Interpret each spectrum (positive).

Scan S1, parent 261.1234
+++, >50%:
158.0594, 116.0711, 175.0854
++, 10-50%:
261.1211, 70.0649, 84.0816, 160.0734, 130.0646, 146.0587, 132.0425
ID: C14H17N2O3+; most likely C14H16N2O3 as [M+H]+. No structure assigned. Class: Carboxylic acids and derivatives. Retention 10.4 min.
Annotated peaks: 261.1211 C14H17N2O3+ precursor | 175.0854 C10H11N2O+ loss of C4H6O2 | 158.0594 C10H8NO+ | 146.0587 C9H8NO+ | 130.0646 C9H8N+ | 116.0711 C5H10NO2+ | 84.0816 C5H10N+ | 70.0649 C4H8N+
Possible structures for C14H16N2O3 [M+H]+ (probability): 0.13 CC1(C)NC(C(=O)O)CC12C(O)=Nc1ccccc12 (in silico) | 0.05 CCC1NC(C(=O)O)CC12C(=O)Nc1ccccc12 (in silico) | 0.82 something else

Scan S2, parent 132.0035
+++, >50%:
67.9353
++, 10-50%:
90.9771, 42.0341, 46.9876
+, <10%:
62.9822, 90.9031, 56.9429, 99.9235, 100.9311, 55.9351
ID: Reads as inorganic or metal-containing ion. Retention 10.5 min.

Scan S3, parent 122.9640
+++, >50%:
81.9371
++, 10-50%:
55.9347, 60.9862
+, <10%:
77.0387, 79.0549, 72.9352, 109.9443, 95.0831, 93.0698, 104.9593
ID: Reads as inorganic or metal-containing ion. Retention 10.5 min.

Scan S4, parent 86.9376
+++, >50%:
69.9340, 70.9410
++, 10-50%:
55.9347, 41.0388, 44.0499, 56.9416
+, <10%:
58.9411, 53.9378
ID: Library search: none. Formula: undetermined. Retention 10.6 min.

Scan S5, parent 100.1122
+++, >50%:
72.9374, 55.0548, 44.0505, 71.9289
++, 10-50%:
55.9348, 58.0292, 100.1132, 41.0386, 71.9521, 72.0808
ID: C6H14N+; most likely C6H13N as [M+H]+. No structure assigned. Retention 10.6 min.

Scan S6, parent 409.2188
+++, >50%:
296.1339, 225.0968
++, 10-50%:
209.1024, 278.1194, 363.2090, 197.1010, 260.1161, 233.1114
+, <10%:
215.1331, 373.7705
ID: Best ion formula, uncertain: C18H29N6O5+. Retention 10.7 min.
Annotated peaks: 296.1339 C12H18N5O4+ | 260.1161 C14H16N2O3+• | 225.0968 C9H13N4O3+ | 209.1024 C9H13N4O2+

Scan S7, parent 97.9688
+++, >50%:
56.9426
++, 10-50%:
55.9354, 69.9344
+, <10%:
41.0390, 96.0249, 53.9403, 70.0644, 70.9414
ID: Reads as inorganic or metal-containing ion. Retention 11.0 min.

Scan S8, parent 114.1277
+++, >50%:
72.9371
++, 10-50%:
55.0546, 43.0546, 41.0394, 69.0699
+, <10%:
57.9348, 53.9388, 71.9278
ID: Composition C7H16N+; not identified further. Some main peaks are unassigned, so the spectrum may be mixed. Retention 11.3 min.

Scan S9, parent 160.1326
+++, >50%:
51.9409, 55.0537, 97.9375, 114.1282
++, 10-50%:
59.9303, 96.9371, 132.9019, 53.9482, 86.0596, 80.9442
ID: Best ion formula, uncertain: C8H18NO2+. Some main peaks are unassigned, so the spectrum may be mixed. Retention 11.4 min.

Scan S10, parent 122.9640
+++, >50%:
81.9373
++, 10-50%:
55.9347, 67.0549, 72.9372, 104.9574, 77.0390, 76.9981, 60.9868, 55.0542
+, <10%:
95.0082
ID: Reads as inorganic or metal-containing ion. Retention 11.5 min.

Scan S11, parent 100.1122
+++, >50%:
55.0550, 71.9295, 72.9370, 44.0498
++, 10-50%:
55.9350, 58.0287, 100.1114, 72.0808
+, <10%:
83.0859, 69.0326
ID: C6H14N+; most likely C6H13N as [M+H]+. No structure assigned. Retention 11.9 min.

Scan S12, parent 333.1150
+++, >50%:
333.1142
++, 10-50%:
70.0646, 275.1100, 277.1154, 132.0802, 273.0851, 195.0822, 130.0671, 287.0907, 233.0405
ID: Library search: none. Formula: undetermined. By mass alone: 132.0802 C9H10N+, 70.0646 C4H8N+. Retention 12.0 min.

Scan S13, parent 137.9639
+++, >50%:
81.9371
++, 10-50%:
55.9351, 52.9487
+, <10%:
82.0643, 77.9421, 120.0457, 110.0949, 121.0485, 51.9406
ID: Reads as inorganic or metal-containing ion. Retention 12.3 min.

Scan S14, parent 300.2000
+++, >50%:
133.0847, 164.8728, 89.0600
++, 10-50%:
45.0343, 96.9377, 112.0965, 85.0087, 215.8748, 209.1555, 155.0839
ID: Best ion formula, uncertain: C12H30NO7+. This scan alone may not settle the call. Some main peaks are unassigned, so the spectrum may be mixed. Retention 12.4 min.

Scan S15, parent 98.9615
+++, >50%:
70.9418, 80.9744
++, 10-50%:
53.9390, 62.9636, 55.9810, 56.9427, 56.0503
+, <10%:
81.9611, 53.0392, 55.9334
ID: Reads as inorganic or metal-containing ion. Retention 12.9 min.

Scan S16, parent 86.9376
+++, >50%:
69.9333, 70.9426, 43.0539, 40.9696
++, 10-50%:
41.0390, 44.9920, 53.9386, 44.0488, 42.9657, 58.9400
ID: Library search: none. Formula: undetermined. Retention 13.0 min.

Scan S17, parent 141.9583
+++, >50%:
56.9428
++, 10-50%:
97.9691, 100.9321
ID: Reads as inorganic or metal-containing ion. Retention 13.3 min.

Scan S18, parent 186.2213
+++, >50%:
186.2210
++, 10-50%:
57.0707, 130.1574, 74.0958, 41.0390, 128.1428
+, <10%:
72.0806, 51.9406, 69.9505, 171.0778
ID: Best ion formula, uncertain: C12H28N+. The call may need more than this one scan. Retention 13.4 min.
Annotated peaks: 186.2210 C12H28N+ precursor | 128.1428 C8H18N+ loss of C4H10 | 74.0958 C4H12N+ | 72.0806 C4H10N+ | 57.0707 C4H9+ | 41.0390 C3H5+

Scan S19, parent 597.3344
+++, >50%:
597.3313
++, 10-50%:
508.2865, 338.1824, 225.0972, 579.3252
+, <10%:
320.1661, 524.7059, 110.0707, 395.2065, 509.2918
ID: C26H45N8O8+; most likely C26H44N8O8 as [M+H]+. No structure assigned. Class: Polypeptides. Retention 13.5 min.
Annotated peaks: 597.3313 C26H45N8O8+ precursor | 579.3252 C26H43N8O7+ loss of H2O | 508.2865 C23H38N7O6+ loss of C3H7NO2 | 338.1824 C15H24N5O4+ | 320.1661 C10H22N7O5+ | 110.0707 C5H8N3+

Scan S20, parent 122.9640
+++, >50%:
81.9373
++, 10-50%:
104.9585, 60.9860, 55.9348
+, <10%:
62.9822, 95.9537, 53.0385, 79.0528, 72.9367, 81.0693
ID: Reads as inorganic or metal-containing ion. Retention 13.7 min.

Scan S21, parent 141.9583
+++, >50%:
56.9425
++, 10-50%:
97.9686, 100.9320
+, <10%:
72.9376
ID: Reads as inorganic or metal-containing ion. Retention 13.9 min.

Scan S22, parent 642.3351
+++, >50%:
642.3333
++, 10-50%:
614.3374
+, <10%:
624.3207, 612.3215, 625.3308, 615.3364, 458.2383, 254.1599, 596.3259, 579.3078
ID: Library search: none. Formula: undetermined. Mass differences fit CO to 614.3374, CH2O to 612.3215. Retention 14.3 min.

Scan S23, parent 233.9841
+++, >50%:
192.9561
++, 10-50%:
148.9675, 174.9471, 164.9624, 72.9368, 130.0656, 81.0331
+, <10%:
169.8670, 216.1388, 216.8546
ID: Reads as inorganic or metal-containing ion. Retention 14.5 min.

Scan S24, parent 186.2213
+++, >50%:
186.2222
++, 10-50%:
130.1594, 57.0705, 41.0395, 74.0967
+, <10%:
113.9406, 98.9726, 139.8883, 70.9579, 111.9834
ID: Best ion formula, uncertain: C12H28N+. The call may need more than this one scan. Retention 14.5 min.
Annotated peaks: 186.2222 C12H28N+ precursor | 130.1594 C8H20N+ loss of C4H8 | 74.0967 C4H12N+ | 57.0705 C4H9+

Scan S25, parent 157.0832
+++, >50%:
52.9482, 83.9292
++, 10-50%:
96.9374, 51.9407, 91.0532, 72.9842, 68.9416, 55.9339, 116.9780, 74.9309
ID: Reads as inorganic or metal-containing ion. Retention 14.7 min.

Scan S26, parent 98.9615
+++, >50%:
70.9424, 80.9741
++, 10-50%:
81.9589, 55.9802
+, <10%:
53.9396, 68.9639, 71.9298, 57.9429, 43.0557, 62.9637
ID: Reads as inorganic or metal-containing ion. Retention 14.9 min.

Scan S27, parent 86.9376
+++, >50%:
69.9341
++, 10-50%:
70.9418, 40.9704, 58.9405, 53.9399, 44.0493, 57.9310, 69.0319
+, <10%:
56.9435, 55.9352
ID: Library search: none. Formula: undetermined. Retention 15.1 min.

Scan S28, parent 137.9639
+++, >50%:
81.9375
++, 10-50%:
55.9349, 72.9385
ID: Reads as inorganic or metal-containing ion. Retention 15.4 min.

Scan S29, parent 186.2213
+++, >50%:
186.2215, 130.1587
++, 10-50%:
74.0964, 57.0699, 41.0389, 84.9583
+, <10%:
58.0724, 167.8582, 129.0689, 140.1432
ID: Best ion formula, uncertain: C12H28N+. The call may need more than this one scan. Retention 15.6 min.
Annotated peaks: 186.2215 C12H28N+ precursor | 130.1587 C8H20N+ loss of C4H8 | 74.0964 C4H12N+ | 57.0699 C4H9+ | 41.0389 C3H5+

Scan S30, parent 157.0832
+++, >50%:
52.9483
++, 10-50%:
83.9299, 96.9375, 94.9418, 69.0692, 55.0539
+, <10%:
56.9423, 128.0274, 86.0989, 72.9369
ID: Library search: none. Formula: undetermined. By mass alone: 69.0692 C5H9+. Retention 16.1 min.

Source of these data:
Source: Homo sapiens
Mass spectrometer: 6545 Q-TOF LC/MS
Data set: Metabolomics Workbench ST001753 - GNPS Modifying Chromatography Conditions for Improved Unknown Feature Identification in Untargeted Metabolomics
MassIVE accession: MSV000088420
